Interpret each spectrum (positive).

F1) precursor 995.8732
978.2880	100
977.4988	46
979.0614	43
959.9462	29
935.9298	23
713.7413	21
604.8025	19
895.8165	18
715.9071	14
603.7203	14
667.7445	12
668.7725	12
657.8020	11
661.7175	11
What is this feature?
Best ion formula, uncertain: C63H115N2O6+. Another ion of the same compound would help confirm this. Observed at 4291 s.

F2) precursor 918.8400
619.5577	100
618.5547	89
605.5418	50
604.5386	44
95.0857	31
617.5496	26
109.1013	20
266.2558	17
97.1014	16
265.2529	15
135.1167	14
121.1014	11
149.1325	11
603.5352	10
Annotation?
The ion is C58H110NO6+. What was isolated is the M+2 isotope of that ion. Observed at 4292 s.

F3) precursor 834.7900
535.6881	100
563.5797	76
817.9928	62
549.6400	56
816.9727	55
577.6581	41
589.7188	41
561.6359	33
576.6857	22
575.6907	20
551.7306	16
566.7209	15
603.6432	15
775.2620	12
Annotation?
Best ion formula, uncertain: C53H104NO5+. Observed at 4293 s.

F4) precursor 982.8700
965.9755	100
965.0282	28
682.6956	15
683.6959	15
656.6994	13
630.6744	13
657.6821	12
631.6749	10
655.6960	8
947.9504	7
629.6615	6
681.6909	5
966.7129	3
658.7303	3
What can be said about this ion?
The ion is C63H114NO6+. What was isolated is the M+2 isotope of that ion. Observed at 4297 s.

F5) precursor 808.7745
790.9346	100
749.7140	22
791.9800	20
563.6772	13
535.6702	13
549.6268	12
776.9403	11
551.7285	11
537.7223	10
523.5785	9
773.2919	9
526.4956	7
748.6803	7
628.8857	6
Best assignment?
Best ion formula, uncertain: C51H102NO5+. A better scan would help confirm this. Observed at 4297 s.

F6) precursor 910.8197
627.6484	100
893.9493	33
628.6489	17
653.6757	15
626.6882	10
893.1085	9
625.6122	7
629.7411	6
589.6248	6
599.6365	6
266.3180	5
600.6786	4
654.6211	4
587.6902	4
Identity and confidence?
Best ion formula, uncertain: C59H108NO5+. A better scan would help confirm this. Observed at 4299 s.

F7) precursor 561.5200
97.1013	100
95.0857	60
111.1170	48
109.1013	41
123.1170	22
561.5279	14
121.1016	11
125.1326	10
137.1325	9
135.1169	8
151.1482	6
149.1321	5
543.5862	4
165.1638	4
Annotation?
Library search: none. No confident formula. Small ions: 151.1482 C11H19+, 137.1325 C10H17+, 135.1169 C10H15+, 125.1326 C9H17+, 123.1170 C9H15+, 121.1016 C9H13+, 111.1170 C8H15+, 109.1013 C8H13+, 97.1013 C7H13+, 95.0857 C7H11+. Observed at 4300 s.

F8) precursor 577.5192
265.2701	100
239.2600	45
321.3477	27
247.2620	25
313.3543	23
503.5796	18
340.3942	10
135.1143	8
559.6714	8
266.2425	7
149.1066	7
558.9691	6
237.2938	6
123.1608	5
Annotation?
The ion is C37H69O4+. A better scan would help confirm this. Observed at 4304 s.

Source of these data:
Sample origin: Homo sapiens
Instrument: LTQ Orbitrap Velos
Method: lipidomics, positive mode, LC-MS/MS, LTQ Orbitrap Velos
Extract: MPLEx chloroform/methanol, lipid phase
Treatment: mock infection
Material: primary human airway epithelial cells
Time: 36 h
Title: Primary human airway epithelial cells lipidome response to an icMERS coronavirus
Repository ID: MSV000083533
